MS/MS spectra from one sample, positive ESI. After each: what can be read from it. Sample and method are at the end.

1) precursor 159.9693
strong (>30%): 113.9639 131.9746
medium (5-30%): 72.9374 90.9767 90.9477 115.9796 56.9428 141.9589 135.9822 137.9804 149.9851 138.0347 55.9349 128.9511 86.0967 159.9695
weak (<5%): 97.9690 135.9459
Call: Reads as inorganic or metal-containing ion. (p = 0.80). Eluted at 4.7 min.

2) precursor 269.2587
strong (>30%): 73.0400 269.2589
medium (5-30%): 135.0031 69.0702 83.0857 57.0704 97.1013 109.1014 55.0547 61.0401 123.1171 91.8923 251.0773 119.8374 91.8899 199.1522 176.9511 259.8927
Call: Best ion formula, uncertain: C16H33N2O+. (p = 0.62). Eluted at 4.6 min.
Peak formulas, by exact mass: 269.2589 = precursor; 123.1171 = C9H15+; 109.1014 = C8H13+; 97.1013 = C7H13+; 83.0857 = C6H11+; 73.0400 = C2H5N2O+; 69.0702 = C5H9+; 57.0704 = C4H9+; 55.0547 = C4H7+

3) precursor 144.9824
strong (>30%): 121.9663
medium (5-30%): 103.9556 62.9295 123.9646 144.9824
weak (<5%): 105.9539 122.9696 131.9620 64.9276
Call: Reads as inorganic or metal-containing ion. (p = 0.80). Eluted at 4.9 min.

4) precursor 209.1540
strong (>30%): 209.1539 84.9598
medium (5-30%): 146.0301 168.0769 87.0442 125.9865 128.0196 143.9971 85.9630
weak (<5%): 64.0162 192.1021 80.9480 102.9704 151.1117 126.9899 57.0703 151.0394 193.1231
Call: Best ion formula, uncertain: C13H21O2+. The call may need more than this one scan. Eluted at 4.7 min.

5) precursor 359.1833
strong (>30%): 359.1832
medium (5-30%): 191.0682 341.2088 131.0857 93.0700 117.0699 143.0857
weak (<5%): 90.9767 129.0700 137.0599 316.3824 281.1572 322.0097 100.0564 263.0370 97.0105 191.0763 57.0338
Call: Best ion formula, uncertain: C19H28NaO5+. (p = 0.56). Eluted at 4.6 min.
Possible structures for C19H28O5 [M+Na]+ (probability): 0.10 C=C(C(=O)OC)C1CCC(C)C(CCC(C)=O)=CC1COC(C)=O; 0.90 other
Peak formulas, by exact mass: 359.1832 = precursor; 191.0682 = C9H12NaO3+; 143.0857 = C11H11+; 137.0599 = C8H9O2+; 131.0857 = C10H11+; 129.0700 = C10H9+; 117.0699 = C9H9+; 93.0700 = C7H9+; 57.0338 = C3H5O+

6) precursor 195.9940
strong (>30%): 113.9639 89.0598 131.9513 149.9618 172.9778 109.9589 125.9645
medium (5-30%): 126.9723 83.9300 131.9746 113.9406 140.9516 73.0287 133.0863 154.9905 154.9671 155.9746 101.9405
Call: Reads as inorganic or metal-containing ion. (p = 0.80). Eluted at 4.8 min.

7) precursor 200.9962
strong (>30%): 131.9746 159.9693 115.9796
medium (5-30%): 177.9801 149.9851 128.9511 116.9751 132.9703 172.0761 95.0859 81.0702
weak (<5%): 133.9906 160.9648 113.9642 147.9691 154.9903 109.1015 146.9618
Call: Reads as inorganic or metal-containing ion. (p = 0.80). Eluted at 4.6 min.

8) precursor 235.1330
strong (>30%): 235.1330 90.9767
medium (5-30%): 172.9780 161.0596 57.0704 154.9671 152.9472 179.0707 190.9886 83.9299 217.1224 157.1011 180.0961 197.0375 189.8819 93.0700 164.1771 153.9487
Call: C14H19O3+; most likely C14H18O3 as [M+H]+. No structure assigned. Eluted at 4.8 min.

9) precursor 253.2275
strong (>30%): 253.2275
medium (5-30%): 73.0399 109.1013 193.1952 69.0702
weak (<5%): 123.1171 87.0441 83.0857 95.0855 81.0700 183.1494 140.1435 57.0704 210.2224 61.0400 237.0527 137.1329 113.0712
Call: Best ion formula, uncertain: C15H29N2O+. (p = 0.80). Eluted at 5.0 min.
Peak formulas, by exact mass: 253.2275 = precursor; 210.2224 = C14H28N+; 193.1952 = C14H25+; 183.1494 = C10H19N2O+; 140.1435 = C9H18N+; 137.1329 = C10H17+; 123.1171 = C9H15+; 113.0712 = C5H9N2O+; 109.1013 = C8H13+; 95.0855 = C7H11+; 83.0857 = C6H11+; 81.0700 = C6H9+; 73.0399 = C2H5N2O+; 69.0702 = C5H9+; 57.0704 = C4H9+

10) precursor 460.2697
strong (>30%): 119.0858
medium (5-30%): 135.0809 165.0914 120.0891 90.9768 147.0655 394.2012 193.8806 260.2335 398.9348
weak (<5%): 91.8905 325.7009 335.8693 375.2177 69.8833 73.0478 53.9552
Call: Formula candidates: C26H38NO6+, score 0.56. Assuming C26H38NO6+: fragment formulas: 394.2012 C24H28NO4+, 375.2177 C22H31O5+, 165.0914 C10H13O2+, 147.0655 C6H11O4+, 135.0809 C9H11O+, 119.0858 C9H11+. Eluted at 4.9 min.

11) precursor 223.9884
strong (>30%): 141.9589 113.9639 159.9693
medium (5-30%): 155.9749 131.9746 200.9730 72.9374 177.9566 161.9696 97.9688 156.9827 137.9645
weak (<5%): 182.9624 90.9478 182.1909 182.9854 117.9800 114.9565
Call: Reads as inorganic or metal-containing ion. (p = 0.80). Eluted at 4.6 min.

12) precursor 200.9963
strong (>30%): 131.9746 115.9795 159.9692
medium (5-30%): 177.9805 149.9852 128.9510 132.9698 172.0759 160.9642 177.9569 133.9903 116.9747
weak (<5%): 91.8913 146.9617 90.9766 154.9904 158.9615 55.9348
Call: Reads as inorganic or metal-containing ion. (p = 0.80). Eluted at 5.0 min.

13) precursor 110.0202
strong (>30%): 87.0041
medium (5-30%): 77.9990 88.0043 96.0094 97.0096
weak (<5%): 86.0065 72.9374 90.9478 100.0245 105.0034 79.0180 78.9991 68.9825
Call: Reads as magnesium adduct ion (MgC2H4N3O+). (p = 0.91). Eluted at 4.8 min.

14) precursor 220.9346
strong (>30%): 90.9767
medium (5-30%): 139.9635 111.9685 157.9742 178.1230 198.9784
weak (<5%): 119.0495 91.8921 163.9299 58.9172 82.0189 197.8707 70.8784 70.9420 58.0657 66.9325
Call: Reads as inorganic or metal-containing ion. (p = 0.80). Eluted at 4.7 min.

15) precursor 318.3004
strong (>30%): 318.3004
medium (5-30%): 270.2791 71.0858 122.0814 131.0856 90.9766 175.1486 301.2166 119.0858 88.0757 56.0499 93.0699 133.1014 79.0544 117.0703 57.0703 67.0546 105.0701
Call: Best ion formula, uncertain: C18H40NO3+. (p = 0.84). Eluted at 4.8 min.
Possible structures for C18H36O3 [M+NH4]+ (probability): 0.11 2-hydroxyoctadecanoate, CCCCCCCCCCCCCCCCC(O)C(=O)O; 0.07 methyl 8-hydroxyheptadecanoate, CCCCCCCCCC(O)CCCCCCC(=O)OC; 0.04 3-hydroxyoctadecanoate, CCCCCCCCCCCCCCCC(O)CC(=O)O; 0.78 other
Peak formulas, by exact mass: 318.3004 = precursor; 270.2791 = C17H36NO+; 133.1014 = C10H13+; 122.0814 = C4H12NO3+; 119.0858 = C9H11+; 105.0701 = C8H9+; 93.0699 = C7H9+; 88.0757 = C4H10NO+; 79.0544 = C6H7+; 71.0858 = C5H11+; 67.0546 = C5H7+; 57.0703 = C4H9+; 56.0499 = C3H6N+

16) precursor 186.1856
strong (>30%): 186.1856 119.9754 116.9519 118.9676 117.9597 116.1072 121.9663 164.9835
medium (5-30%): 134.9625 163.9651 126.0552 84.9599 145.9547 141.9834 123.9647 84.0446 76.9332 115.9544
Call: C11H24NO+; most likely C11H23NO as [M+H]+. No structure assigned. Much of the strong signal is not assigned to this ion. Eluted at 4.9 min.

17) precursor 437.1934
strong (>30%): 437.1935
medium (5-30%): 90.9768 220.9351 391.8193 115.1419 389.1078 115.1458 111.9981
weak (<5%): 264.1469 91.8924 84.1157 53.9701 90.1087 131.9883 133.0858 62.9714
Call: Best ion formula, uncertain: C24H30NaO6+. A better scan would help confirm this. Eluted at 4.8 min.

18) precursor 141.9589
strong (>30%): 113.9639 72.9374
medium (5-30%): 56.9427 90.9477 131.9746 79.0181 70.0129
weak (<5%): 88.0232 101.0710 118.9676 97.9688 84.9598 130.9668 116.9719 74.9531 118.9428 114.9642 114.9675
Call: Reads as inorganic or metal-containing ion. (p = 0.80). Eluted at 4.7 min.

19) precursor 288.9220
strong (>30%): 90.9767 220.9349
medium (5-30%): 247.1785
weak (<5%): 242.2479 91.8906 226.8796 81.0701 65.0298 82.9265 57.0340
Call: Reads as inorganic or metal-containing ion. A better scan would help confirm this. (p = 0.78). Eluted at 4.5 min.

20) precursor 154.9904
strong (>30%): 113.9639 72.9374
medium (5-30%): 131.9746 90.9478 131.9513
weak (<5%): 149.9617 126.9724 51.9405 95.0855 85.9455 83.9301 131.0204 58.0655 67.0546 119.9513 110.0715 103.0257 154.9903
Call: Reads as inorganic or metal-containing ion. (p = 0.80). Eluted at 4.6 min.

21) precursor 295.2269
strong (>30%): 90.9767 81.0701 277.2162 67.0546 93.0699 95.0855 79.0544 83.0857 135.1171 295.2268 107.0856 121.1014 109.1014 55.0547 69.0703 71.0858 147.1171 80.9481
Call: C18H31O3+; most likely C18H30O3 as [M+H]+. No structure assigned. (p = 0.83). Eluted at 4.9 min.
Peak formulas, by exact mass: 295.2268 = precursor; 277.2162 = C18H29O2+; 147.1171 = C11H15+; 135.1171 = C10H15+; 121.1014 = C9H13+; 109.1014 = C8H13+; 107.0856 = C8H11+; 95.0855 = C7H11+; 93.0699 = C7H9+; 83.0857 = C6H11+; 81.0701 = C6H9+; 79.0544 = C6H7+; 71.0858 = C5H11+; 69.0703 = C5H9+; 67.0546 = C5H7+; 55.0547 = C4H7+

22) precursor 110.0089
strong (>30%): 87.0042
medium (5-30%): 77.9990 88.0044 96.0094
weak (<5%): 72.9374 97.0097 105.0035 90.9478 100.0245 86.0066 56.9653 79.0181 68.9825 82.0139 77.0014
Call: Reads as magnesium adduct ion (MgC3H4NO2+). (p = 0.94). Eluted at 4.7 min.

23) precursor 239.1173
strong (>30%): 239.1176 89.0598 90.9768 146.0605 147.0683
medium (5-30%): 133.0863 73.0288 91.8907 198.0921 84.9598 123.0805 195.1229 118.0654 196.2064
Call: Best ion formula, uncertain: C15H15N2O+. The call may need more than this one scan. Much of the strong signal is not assigned to this ion. Eluted at 4.9 min.

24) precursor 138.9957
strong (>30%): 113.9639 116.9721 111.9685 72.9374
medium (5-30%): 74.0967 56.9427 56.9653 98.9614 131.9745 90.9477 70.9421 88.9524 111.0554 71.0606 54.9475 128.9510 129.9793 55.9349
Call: Reads as inorganic or metal-containing ion. (p = 0.80). Eluted at 4.8 min.

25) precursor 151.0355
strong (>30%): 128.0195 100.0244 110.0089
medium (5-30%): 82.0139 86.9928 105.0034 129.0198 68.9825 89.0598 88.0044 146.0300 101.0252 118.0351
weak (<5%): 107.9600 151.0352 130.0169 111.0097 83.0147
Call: Reads as magnesium adduct ion (MgC5H7N2O2+). (p = 0.79). Eluted at 4.8 min.

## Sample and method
Organism: Homo sapiens
Acquired on: Q Exactive
Preparation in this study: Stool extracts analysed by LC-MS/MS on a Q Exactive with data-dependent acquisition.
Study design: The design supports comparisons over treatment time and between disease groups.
Time: week 2
Material: feces
Clinical group: ulcerative colitis
Dataset: Untargeted Metabolomics Samples UCSD
Repository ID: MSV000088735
